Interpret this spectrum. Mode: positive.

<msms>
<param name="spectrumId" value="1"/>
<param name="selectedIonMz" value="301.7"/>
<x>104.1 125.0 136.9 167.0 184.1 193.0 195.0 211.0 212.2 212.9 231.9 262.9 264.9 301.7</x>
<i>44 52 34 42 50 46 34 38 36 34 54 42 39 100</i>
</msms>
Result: Likely inorganic or metal-containing ion. Estimated probability 0.65. Retention 8.0 min.

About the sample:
Species: Homo sapiens
Mass spectrometer: maXis
Run details: clinical group: cystic fibrosis; material: sputum; method: Bruker maXis qTOF, positive mode, LC-MS/MS; extract: ethyl acetate then methanol
Dataset: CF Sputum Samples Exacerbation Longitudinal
